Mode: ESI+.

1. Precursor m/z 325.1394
strong, 15-100%: 325.140 [precursor]	308.113 [C15H18NO6+ (loss of NH3)]	307.129	279.135 | weak, 0-15%: 307.166	293.114 [C14H17N2O5+ (loss of CH4O)]	281.150	280.118 [C14H18NO5+ (loss of CH3NO)]	265.119	263.139 [C14H19N2O3+ (loss of CH2O3)]	261.124 [C14H17N2O3+ (loss of CH2O2 + H2O)]	218.118 [C13H16NO2+]	136.076 [C8H10NO+]	124.076 [C7H10NO+]
C15H21N2O6+; most likely C15H20N2O6 as [M+H]+. No structure assigned. RT 165 s.

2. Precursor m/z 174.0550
strong, 15-100%: 174.055 [precursor]	146.060 [C9H8NO+ (loss of CO)]	128.049 [C9H6N+ (loss of CH2O2)]
[M+H]+ of C10H7NO2, probably 2-quinolinecarboxylic acid, O=C(O)c1ccc2ccccc2n1. RT 172 s.
Candidates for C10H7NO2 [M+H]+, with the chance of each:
2-quinolinecarboxylic acid, O=C(O)c1ccc2ccccc2n1 (0.71)
none of these (0.29)

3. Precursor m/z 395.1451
strong, 15-100%: 395.145 [precursor]	377.172	377.134 [C18H21N2O7+ (loss of H2O)] | weak, 0-15%: 378.119	377.094	363.119 [C17H19N2O7+ (loss of CH4O)]	359.123 [C18H19N2O6+ (loss of 2 H2O)]	349.139 [C17H21N2O6+ (loss of CH2O2)]	345.108 [C17H17N2O6+ (loss of CH6O2)]	335.124 [C16H19N2O6+ (loss of C2H4O2)]	331.130	313.107	285.112 [C17H17O4+]	271.096 [C16H15O4+]
Tentative composition C18H23N2O8+. RT 165 s.

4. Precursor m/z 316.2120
strong, 15-100%: 124.120	123.117 [C9H15+]	103.094	102.091 [C5H12NO+] | weak, 0-15%: 299.139	285.144	271.132	271.096	253.119	243.101	197.096	163.075 [C10H11O2+]	115.039 [C5H7O3+]	81.070 [C6H9+]
C16H30NO5+; most likely C16H29NO5 as [M+H]+. No structure assigned. RT 175 s.

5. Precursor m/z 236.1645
strong, 15-100%: 236.165 [precursor] | weak, 0-15%: 218.154 [C14H20NO+ (loss of H2O)]	218.118	218.081	204.102	190.159 [C13H20N+ (loss of CH2O2)]	190.122 [C12H16NO+ (loss of C2H6O)]	190.086	177.151 [C12H19N+•]	176.143 [C12H18N+ (loss of C2H4O2)]	176.107 [C11H14NO+ (loss of C3H8O)]	163.135 [C11H17N+•]	162.128 [C11H16N+ (loss of C3H6O2)]	148.112 [C10H14N+ (loss of C4H8O2)]
C14H22NO2+; most likely C14H21NO2 as [M+H]+. No structure assigned. RT 169 s.

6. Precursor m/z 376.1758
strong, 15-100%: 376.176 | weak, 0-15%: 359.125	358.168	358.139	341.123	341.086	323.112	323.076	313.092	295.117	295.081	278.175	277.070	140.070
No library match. Formula: undetermined. By mass alone: 140.070 C7H10NO2+. RT 159 s.

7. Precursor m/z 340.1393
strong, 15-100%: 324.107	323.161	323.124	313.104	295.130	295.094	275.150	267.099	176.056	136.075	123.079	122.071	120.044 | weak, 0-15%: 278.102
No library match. Formula: undetermined. By mass alone: 136.075 C8H10NO+, 122.071 C6H8N3+. RT 167 s.

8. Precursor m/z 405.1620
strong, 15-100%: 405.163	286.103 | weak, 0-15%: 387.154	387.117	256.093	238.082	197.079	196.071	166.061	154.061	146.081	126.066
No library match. Candidate ion formulas, none certain: C15H25N4O9+ 0.51. If right, neutral C15H24N4O9, [M+H]+. Under C15H25N4O9+: fragment formulas: 286.103 C11H16N3O6+, 256.093 C10H14N3O5+, 238.082 C10H12N3O4+, 196.071 C8H10N3O3+, 166.061 C7H8N3O2+, 154.061 C6H8N3O2+, 146.081 C6H12NO3+, 126.066 C5H8N3O+. RT 162 s.

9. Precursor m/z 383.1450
strong, 15-100%: 383.146 [precursor]	366.119	365.134 [C17H21N2O7+ (loss of H2O)]	351.119 [C16H19N2O7+ (loss of CH4O)]	337.139 [C16H21N2O6+ (loss of CH2O2)]	291.134 [C15H19N2O4+ (loss of C2H4O4)] | weak, 0-15%: 365.172	348.109	347.124 [C17H19N2O6+ (loss of 2 H2O)]	333.108 [C16H17N2O6+ (loss of CH6O2)]	323.124 [C15H19N2O6+ (loss of C2H4O2)]	321.144 [C16H21N2O5+ (loss of CH2O3)]	319.131	305.113 [C15H17N2O5+ (loss of C2H6O3)]
C17H23N2O8+; most likely C17H22N2O8 as [M+H]+. No structure assigned. This scan alone may not settle the call. RT 166 s.

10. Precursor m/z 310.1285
strong, 15-100%: 310.127 [precursor]	292.136	292.117 [C15H18NO5+ (loss of H2O)]	292.081	264.122 [C14H18NO4+ (loss of CH2O2)] | weak, 0-15%: 292.154	278.102 [C14H16NO5+ (loss of CH4O)]	274.107 [C15H16NO4+ (loss of 2 H2O)]	264.086 [C13H14NO5+ (loss of C2H6O)]	250.106 [C13H16NO4+ (loss of C2H4O2)]	246.112 [C14H16NO3+ (loss of CH2O2 + H2O)]	232.096 [C13H14NO3+ (loss of C2H6O3)]	204.101 [C12H14NO2+]	85.028 [C4H5O2+]
C15H20NO6+; most likely C15H19NO6 as [M+H]+. No structure assigned. RT 162 s.

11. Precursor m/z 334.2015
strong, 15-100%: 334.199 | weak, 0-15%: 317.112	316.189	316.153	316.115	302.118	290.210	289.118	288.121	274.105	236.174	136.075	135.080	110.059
Tentative composition C19H28NO4+. RT 169 s.

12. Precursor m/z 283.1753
strong, 15-100%: 266.102	134.089	133.086 [C6H13O3+]	90.063	89.059 [C4H9O2+] | weak, 0-15%: 266.175	266.138	238.107	220.097	206.081	178.115	178.086	156.102	124.075
Tentatively Hexaethylene glycol, OCCOCCOCCOCCOCCOCCO (C12H26O7, [M+H]+). RT 162 s.
Candidates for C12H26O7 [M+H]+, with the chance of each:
Hexaethylene glycol, OCCOCCOCCOCCOCCOCCO (0.57)
none of these (0.43)

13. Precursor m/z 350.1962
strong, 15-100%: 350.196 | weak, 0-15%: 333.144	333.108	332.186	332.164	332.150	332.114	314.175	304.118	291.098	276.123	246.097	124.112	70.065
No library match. Formula: undetermined. Neutral losses: H2O to 332.186, 2 H2O to 314.175. By mass alone: 124.112 C8H14N+, 70.065 C4H8N+. RT 165 s.

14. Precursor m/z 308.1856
strong, 15-100%: 308.185 [precursor] | weak, 0-15%: 291.134	290.175 [C17H24NO3+ (loss of H2O)]	290.138	290.102	262.143 [C15H20NO3+ (loss of C2H6O)]	262.107	248.127 [C14H18NO3+ (loss of C3H8O)]	248.091	246.112 [C14H16NO3+ (loss of C3H10O)]	244.096	218.117 [C13H16NO2+ (loss of C4H10O2)]	202.086	120.080 [C8H10N+]
Tentative composition C17H26NO4+. This scan alone may not settle the call. RT 172 s.
Candidates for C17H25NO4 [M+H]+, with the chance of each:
CC(C)CC(CC(=O)C(O)C(N)Cc1ccccc1)C(=O)O (0.11)
none of these (0.89)

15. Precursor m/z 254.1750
strong, 15-100%: 254.175 [precursor] | weak, 0-15%: 236.164 [C14H22NO2+ (loss of H2O)]	236.128	236.091	222.076	210.112 [C11H16NO3+ (loss of C3H8)]	208.133 [C12H18NO2+ (loss of C2H6O)]	208.096	194.081	192.102 [C11H14NO2+ (loss of C3H10O)]	154.122 [C9H16NO+]	150.091 [C9H12NO+]	140.107 [C8H14NO+]	121.064 [C8H9O+]
C14H24NO3+; most likely C14H23NO3 as [M+H]+. No structure assigned. RT 164 s.

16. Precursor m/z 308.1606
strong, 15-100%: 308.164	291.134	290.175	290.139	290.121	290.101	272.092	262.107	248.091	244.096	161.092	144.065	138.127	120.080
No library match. Formula: undetermined. Neutral losses: NH3 to 291.134. By mass alone: 161.092 C6H13N2O3+, 144.065 C6H10NO3+, 138.127 C9H16N+, 120.080 C8H10N+. RT 160 s.

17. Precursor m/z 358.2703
strong, 15-100%: 358.270 [precursor]	245.186 [C12H25N2O3+]	228.159 [C12H22NO3+]	114.091 [C6H12NO+] | weak, 0-15%: 341.243 [C18H33N2O4+ (loss of NH3)]	341.122	340.259 [C18H34N3O3+ (loss of H2O)]	323.112	305.102	295.117	277.107	227.175 [C12H23N2O2+]	129.054 [C6H9O3+]	89.059
Tentatively 6-[6-(6-aminohexanoylamino)hexanoylamino]hexanoic acid, NCCCCCC(=O)NCCCCCC(=O)NCCCCCC(=O)O (C18H35N3O4, [M+H]+). RT 170 s.
Candidates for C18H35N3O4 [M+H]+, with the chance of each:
6-[6-(6-aminohexanoylamino)hexanoylamino]hexanoic acid, NCCCCCC(=O)NCCCCCC(=O)NCCCCCC(=O)O (0.53)
none of these (0.47)

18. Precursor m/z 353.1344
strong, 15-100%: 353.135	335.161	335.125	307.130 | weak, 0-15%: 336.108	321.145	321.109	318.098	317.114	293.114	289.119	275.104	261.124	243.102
Tentative composition C16H21N2O7+. RT 168 s.

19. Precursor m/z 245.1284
strong, 15-100%: 245.128 [precursor] | weak, 0-15%: 228.065	227.118 [C14H15N2O+ (loss of H2O)]	227.081	227.070	217.086	199.111	199.075 [C13H11O2+ (loss of CH6N2)]	185.096 [C13H13O+ (loss of CH4N2O)]	171.080 [C12H11O+ (loss of C2H6N2O)]	157.101 [C12H13+ (loss of C2H4N2O2)]	143.085 [C11H11+]	111.044 [C6H7O2+]	105.069 [C8H9+]
Tentative composition C14H17N2O2+. May be an in-source fragment. RT 168 s.

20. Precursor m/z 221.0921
strong, 15-100%: 221.092 [precursor]	196.097	178.086 [C10H12NO2+ (loss of HNCO)] | weak, 0-15%: 203.118	176.107	175.075	161.096	161.060 [C10H9O2+ (loss of CH4N2O)]	147.080 [C10H11O+ (loss of CH2N2O2)]	133.065 [C9H9O+ (loss of C2H4N2O2)]	122.096 [C8H12N+ (loss of C3HNO3)]	119.085 [C9H11+]	105.070 [C8H9+]	91.054 [C7H7+]
Tentative composition C11H13N2O3+. RT 169 s.

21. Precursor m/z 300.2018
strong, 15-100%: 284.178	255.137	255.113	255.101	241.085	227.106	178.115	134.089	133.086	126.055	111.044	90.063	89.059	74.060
Tentative composition C12H30NO7+. This ion alone may not settle the call. Some main peaks are unassigned, so the spectrum may be mixed. RT 163 s.

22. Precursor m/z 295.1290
strong, 15-100%: 280.191	280.154	280.118	280.081	266.102 [C13H16NO5+ (loss of CH3N)]	262.107	252.159	252.123 [C13H18NO4+ (loss of HNCO)]	238.107 [C12H16NO4+ (loss of C2H3NO)]	234.112 [C13H16NO3+ (loss of CH3NO2)]	224.128 [C12H18NO3+ (loss of C2HNO2)]	220.097 [C12H14NO3+ (loss of C2H5NO2)]	206.117 [C12H16NO2+ (loss of C2H3NO3)]	192.102 [C11H14NO2+]
C14H19N2O5+; most likely C14H18N2O5 as [M+H]+. No structure assigned. RT 174 s.

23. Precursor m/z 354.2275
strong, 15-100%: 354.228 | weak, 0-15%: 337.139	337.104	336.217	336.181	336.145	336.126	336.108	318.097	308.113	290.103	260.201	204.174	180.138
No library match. Formula: undetermined. Neutral losses: H2O to 336.217. RT 166 s.

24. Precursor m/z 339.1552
strong, 15-100%: 339.155 [precursor]	322.128 [C16H20NO6+ (loss of NH3)]	321.145 [C16H21N2O5+ (loss of H2O)]	196.097 [C10H14NO3+ (piece *NC(Cc1ccc(O)cc1)C(=O)OC)]	179.070 [C10H11O3+ (piece *C(Cc1ccc(O)cc1)C(=O)OC)]	137.059 [C8H9O2+]	136.075 [C8H10NO+ tyrosine immonium]	84.044 [C4H6NO+] | weak, 0-15%: 321.108	293.114	261.123 [C14H17N2O3+ (loss of C2H6O3)]	147.044 [C9H7O2+]	144.065 [C6H10NO3+ (piece *C(=O)CCC(N)C(=O)OC)]	119.049 [C8H7O+]
[M+H]+ of C16H22N2O6, probably COC(=O)C(N)CCC(=O)NC(Cc1ccc(O)cc1)C(=O)OC. RT 178 s.
Candidates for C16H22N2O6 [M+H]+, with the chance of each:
COC(=O)C(N)CCC(=O)NC(Cc1ccc(O)cc1)C(=O)OC (0.71)
none of these (0.29)

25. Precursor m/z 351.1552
strong, 15-100%: 335.160	335.124 [C16H19N2O6+ (loss of CH4)]	219.113 [C12H15N2O2+] | weak, 0-15%: 336.108	321.144 [C16H21N2O5+ (loss of CH2O)]	321.109	318.097	307.130	293.114	291.134 [C15H19N2O4+ (loss of C2H4O2)]	290.103 [C15H16NO5+ (loss of C2H7NO)]	289.119	275.103	187.075 [C12H11O2+]
Ion formula C17H23N2O6+; adduct and structure open. This scan alone may not settle the call. RT 162 s.

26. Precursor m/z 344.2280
strong, 15-100%: 328.204	134.089	133.085 [C6H13O3+ (piece *CCOCCOCCO)]	90.063	89.059 [C4H9O2+ (piece *CCOCCO)] | weak, 0-15%: 327.133	227.106	178.115	177.112 [C8H17O4+ (piece *CCOCCOCCOCCO)]
[M+NH4]+ of C14H30O8, probably heptaethylene glycol, OCCOCCOCCOCCOCCOCCOCCO. RT 180 s.
Candidates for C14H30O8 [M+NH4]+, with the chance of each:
heptaethylene glycol, OCCOCCOCCOCCOCCOCCOCCO (0.81)
none of these (0.19)

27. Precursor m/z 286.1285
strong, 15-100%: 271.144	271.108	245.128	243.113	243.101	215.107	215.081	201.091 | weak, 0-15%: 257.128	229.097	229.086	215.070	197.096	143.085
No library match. Formula: undetermined. RT 173 s.

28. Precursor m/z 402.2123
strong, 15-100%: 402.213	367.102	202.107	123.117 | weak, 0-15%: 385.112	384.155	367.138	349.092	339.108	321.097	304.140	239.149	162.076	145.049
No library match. Candidate ion formulas, none certain: C19H32NO8+ 0.34. By mass alone: 162.076 C6H12NO4+, 145.049 C6H9O4+, 123.117 C9H15+. RT 167 s.

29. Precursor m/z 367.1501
strong, 15-100%: 367.150 [precursor]	349.139 [C17H21N2O6+ (loss of H2O)]	349.103	335.124 [C16H19N2O6+ (loss of CH4O)] | weak, 0-15%: 350.124 [C17H20NO7+ (loss of NH3)]	349.178	332.114	331.131	321.144 [C16H21N2O5+ (loss of CH2O2)]	317.113 [C16H17N2O5+ (loss of CH6O2)]	307.129 [C15H19N2O5+ (loss of C2H4O2)]	304.118 [C16H18NO5+ (loss of CH5NO2)]	303.086 [C16H15O6+ (loss of CH8N2O)]	203.048
Tentative composition C17H23N2O7+. RT 166 s.

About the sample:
MS platform: Orbitrap Fusion Lumos
This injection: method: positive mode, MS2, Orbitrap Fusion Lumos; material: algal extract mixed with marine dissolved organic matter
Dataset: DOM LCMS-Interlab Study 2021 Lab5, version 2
